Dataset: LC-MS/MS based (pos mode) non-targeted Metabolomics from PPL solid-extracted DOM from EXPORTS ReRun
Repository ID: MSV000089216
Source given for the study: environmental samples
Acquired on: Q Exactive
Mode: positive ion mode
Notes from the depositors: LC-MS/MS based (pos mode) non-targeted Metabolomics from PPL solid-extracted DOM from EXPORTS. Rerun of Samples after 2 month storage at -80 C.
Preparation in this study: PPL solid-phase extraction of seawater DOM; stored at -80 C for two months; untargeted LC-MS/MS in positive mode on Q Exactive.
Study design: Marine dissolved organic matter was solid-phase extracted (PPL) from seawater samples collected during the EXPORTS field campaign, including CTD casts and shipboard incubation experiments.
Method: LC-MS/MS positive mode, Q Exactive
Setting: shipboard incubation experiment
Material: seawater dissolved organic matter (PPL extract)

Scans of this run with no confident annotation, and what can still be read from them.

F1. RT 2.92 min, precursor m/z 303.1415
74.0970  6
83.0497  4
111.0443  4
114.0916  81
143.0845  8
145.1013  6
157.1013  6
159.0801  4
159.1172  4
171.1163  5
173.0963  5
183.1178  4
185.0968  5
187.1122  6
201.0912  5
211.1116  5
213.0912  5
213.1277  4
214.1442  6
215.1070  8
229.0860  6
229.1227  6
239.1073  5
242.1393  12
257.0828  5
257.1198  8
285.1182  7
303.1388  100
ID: Likely calcium adduct ion: CaC12H27N2O2S+. (p = 0.51)

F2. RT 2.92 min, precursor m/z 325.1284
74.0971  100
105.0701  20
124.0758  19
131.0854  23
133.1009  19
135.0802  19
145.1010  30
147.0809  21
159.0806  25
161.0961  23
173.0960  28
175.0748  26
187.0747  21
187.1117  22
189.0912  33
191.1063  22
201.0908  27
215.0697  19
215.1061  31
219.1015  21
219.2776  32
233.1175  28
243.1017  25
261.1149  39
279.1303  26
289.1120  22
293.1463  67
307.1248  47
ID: C16H21O7+; most likely C16H20O7 as [M+H]+. No structure assigned. This scan alone may not settle the call. (p = 0.72).
Assigned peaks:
  105.0701 C8H9+
  131.0854 C10H11+
  133.1009 C10H13+
  135.0802 C9H11O+
  145.1010 C11H13+
  147.0809 C10H11O+
  159.0806 C11H11O+
  161.0961 C11H13O+
  173.0960 C12H13O+
  187.1117 C13H15O+
  189.0912 C12H13O2+
  191.1063 C12H15O2+
  201.0908 C13H13O2+
  219.1015 C13H15O3+
  233.1175 C14H17O3+
  243.1017 C15H15O3+

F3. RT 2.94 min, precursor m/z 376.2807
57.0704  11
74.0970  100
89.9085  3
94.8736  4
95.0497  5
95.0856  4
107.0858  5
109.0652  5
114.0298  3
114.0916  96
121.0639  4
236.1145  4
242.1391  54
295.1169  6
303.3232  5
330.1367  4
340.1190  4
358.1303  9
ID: Best ion formula, uncertain: C18H38N3O5+. Another ion of the same compound would help confirm this. (p = 0.78).
Assigned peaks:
  57.0704 C4H9+
  74.0970 C4H12N+
  95.0497 C6H7O+
  95.0856 C7H11+
  107.0858 C8H11+
  109.0652 C7H9O+
  114.0916 C6H12NO+

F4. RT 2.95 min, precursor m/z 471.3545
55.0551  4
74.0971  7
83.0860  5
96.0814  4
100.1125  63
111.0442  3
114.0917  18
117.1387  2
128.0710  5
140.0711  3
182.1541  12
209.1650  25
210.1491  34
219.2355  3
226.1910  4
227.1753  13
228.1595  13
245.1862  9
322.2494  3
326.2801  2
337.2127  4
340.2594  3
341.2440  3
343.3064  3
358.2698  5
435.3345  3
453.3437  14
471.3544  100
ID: Tentatively NCCCCCCNC(=O)CCCCC(=O)NCCCCCCNC(=O)CCCCC(=O)O or a related isomer (C24H46N4O5, [M+H]+). (p = 0.52).
Possible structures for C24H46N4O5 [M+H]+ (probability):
  NCCCCCCNC(=O)CCCCC(=O)NCCCCCCNC(=O)CCCCC(=O)O, p=0.40
  not listed, p=0.60
Assigned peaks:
  55.0551 C4H7+
  74.0971 C4H12N+
  83.0860 C6H11+
  96.0814 C6H10N+
  100.1125 C6H14N+
  111.0442 C6H7O2+
  114.0917 C6H12NO+
  128.0710 C6H10NO2+
  140.0711 C7H10NO2+
  182.1541 C11H20NO+
  209.1650 C12H21N2O+
  210.1491 C12H20NO2+
  227.1753 C12H23N2O2+
  228.1595 C12H22NO3+
  245.1862 C12H25N2O3+
  322.2494 C18H32N3O2+
  341.2440 C18H33N2O4+
  435.3345 C24H43N4O3+
  453.3437 C24H45N4O4+
  471.3544 C24H47N4O5+ (precursor)

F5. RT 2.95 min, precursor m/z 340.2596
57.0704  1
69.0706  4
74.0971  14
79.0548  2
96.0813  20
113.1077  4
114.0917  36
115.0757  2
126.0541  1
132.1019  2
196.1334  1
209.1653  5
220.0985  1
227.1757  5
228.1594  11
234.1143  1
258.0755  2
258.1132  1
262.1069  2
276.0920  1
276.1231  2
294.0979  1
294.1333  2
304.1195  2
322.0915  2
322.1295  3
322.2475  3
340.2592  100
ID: Best ion formula, uncertain: C18H34N3O3+. (p = 0.79).
Possible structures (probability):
  6-[6-(6-aminohexanoylamino)hexanoylamino]hexanoic acid, NCCCCCC(=O)NCCCCCC(=O)NCCCCCC(=O)O as [M+H-H2O]+, p=0.18
  O=C1CCCCCNC(=O)CCCCCNC(=O)CCCCCN1 as [M+H]+, p=0.16
  not listed, p=0.66
Assigned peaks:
  69.0706 C5H9+
  74.0971 C4H12N+
  79.0548 C6H7+
  96.0813 C6H10N+
  113.1077 C6H13N2+
  114.0917 C6H12NO+
  115.0757 C6H11O2+
  132.1019 C6H14NO2+
  209.1653 C12H21N2O+
  227.1757 C12H23N2O2+
  228.1594 C12H22NO3+
  340.2592 C18H34N3O3+ (precursor)

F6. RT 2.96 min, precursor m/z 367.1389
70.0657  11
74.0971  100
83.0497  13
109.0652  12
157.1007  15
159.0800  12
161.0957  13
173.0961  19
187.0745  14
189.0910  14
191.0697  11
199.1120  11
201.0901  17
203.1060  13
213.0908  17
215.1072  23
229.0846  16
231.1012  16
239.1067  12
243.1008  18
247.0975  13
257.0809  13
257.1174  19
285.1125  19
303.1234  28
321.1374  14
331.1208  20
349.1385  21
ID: Neutral losses: CH2O2 + H2O to 303.1234. Fragments with one fitting formula: 173.0961 C12H13O+, 109.0652 C7H9O+, 83.0497 C5H7O+, 74.0971 C4H12N+, 70.0657 C4H8N+. Formula: undetermined. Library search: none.

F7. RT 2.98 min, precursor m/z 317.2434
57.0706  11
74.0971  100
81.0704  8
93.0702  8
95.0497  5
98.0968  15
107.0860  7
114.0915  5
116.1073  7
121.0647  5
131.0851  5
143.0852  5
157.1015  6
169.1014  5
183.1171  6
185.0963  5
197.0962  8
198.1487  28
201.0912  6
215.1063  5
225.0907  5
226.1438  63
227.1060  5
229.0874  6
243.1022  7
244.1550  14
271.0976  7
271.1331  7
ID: C16H33N2O4+; most likely C16H32N2O4 as [M+H]+. No structure assigned. This scan alone may not settle the call. (p = 0.83).
Possible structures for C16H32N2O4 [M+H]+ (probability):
  O=C(CCCCC(=O)NCCCCCO)NCCCCCO (in silico), p=0.12
  not listed, p=0.88
Assigned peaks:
  57.0706 C4H9+
  74.0971 C4H12N+
  81.0704 C6H9+
  93.0702 C7H9+
  95.0497 C6H7O+
  98.0968 C6H12N+
  107.0860 C8H11+
  114.0915 C6H12NO+
  116.1073 C6H14NO+
  121.0647 C8H9O+
  131.0851 C10H11+
  143.0852 C11H11+
  157.1015 C12H13+
  169.1014 C13H13+
  198.1487 C11H20NO2+
  244.1550 C12H22NO4+

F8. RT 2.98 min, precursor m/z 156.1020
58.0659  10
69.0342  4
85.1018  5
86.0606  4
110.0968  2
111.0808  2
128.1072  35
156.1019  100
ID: C8H14NO2+; most likely C8H13NO2 as [M+H]+. No structure assigned. (p = 0.89).
Possible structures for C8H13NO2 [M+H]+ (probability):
  3,3,4,4-tetramethylpyrrolidine-2,5-dione, CC1(C)C(=O)NC(=O)C1(C)C, p=0.12
  3-methyl-4-propan-2-ylpyrrolidine-2,5-dione, CC(C)C1C(=O)NC(=O)C1C, p=0.03
  not listed, p=0.85
Assigned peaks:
  58.0659 C3H8N+
  69.0342 C4H5O+
  85.1018 C6H13+
  86.0606 C4H8NO+
  110.0968 C7H12N+
  111.0808 C7H11O+
  128.1072 C7H14NO+
  156.1019 C8H14NO2+ (precursor)

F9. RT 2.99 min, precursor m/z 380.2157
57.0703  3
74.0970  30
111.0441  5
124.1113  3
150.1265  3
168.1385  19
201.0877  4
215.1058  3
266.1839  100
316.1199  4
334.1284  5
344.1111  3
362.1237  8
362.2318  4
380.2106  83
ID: Fragments with one fitting formula: 168.1385 C10H18NO+, 111.0441 C6H7O2+, 74.0970 C4H12N+. Formula: undetermined. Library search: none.

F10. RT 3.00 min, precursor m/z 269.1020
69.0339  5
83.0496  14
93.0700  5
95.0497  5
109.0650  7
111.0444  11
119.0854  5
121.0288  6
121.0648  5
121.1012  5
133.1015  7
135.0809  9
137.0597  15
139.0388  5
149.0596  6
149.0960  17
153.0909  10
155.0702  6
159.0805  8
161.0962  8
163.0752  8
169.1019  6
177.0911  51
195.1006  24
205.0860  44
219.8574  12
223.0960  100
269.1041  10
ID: C13H17O6+; most likely C13H16O6 as [M+H]+. No structure assigned. (p = 0.85).
Assigned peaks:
  69.0339 C4H5O+
  83.0496 C5H7O+
  93.0700 C7H9+
  95.0497 C6H7O+
  109.0650 C7H9O+
  111.0444 C6H7O2+
  119.0854 C9H11+
  121.0288 C7H5O2+
  121.0648 C8H9O+
  121.1012 C9H13+
  133.1015 C10H13+
  135.0809 C9H11O+
  137.0597 C8H9O2+
  139.0388 C7H7O3+
  149.0596 C9H9O2+
  149.0960 C10H13O+
  153.0909 C9H13O2+
  155.0702 C8H11O3+
  159.0805 C11H11O+
  161.0962 C11H13O+
  163.0752 C10H11O2+
  177.0911 C11H13O2+
  205.0860 C12H13O3+
  269.1041 C13H17O6+ (precursor)

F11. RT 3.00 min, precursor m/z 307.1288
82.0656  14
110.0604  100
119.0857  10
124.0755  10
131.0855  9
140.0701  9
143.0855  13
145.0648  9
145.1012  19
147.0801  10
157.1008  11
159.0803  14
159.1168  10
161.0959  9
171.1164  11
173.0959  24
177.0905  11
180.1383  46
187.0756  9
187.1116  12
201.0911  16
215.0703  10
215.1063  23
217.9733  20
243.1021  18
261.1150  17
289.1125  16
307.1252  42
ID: Fragments with one fitting formula: 159.1168 C12H15+, 145.1012 C11H13+, 145.0648 C10H9O+, 143.0855 C11H11+, 131.0855 C10H11+, 119.0857 C9H11+, 110.0604 C6H8NO+, 82.0656 C5H8N+. Tentative formulas, best first: C15H19N2O5+ 0.28. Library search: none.

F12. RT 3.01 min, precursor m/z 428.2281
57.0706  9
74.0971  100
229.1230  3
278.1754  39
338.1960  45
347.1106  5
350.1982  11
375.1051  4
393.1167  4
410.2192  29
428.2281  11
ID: Best ion formula, uncertain: C21H34NO8+. (p = 0.61).
Assigned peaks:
  57.0706 C4H9+
  74.0971 C4H12N+
  278.1754 C16H24NO3+
  350.1982 C19H28NO5+
  410.2192 C21H32NO7+
  428.2281 C21H34NO8+ (precursor)

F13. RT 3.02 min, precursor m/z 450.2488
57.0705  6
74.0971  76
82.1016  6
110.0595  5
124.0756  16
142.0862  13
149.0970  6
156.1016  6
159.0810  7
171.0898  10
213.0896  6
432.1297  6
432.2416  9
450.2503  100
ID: Best ion formula, uncertain: C24H36NO7+. (p = 0.61).
Assigned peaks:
  57.0705 C4H9+
  74.0971 C4H12N+
  110.0595 C6H8NO+
  124.0756 C7H10NO+
  142.0862 C7H12NO2+
  149.0970 C10H13O+
  156.1016 C8H14NO2+
  159.0810 C11H11O+
  450.2503 C24H36NO7+ (precursor)

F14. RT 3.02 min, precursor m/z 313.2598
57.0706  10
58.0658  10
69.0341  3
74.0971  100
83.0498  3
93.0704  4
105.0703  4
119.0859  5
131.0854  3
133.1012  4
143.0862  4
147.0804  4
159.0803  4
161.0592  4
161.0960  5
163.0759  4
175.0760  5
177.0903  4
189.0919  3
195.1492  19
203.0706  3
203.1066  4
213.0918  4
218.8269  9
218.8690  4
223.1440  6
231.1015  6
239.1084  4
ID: Fragments with one fitting formula: 119.0859 C9H11+, 74.0971 C4H12N+. Tentative formulas, best first: C16H33N4O2+ 0.16. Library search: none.

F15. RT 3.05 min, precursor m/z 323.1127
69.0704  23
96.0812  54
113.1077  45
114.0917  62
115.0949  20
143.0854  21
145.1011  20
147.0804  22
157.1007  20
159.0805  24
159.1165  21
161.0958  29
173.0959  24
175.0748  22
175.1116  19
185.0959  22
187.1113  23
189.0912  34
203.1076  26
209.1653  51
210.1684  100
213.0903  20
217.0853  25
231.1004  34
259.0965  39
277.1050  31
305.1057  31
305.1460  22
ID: Best ion formula, uncertain: C16H19O7+. This scan alone may not settle the call.
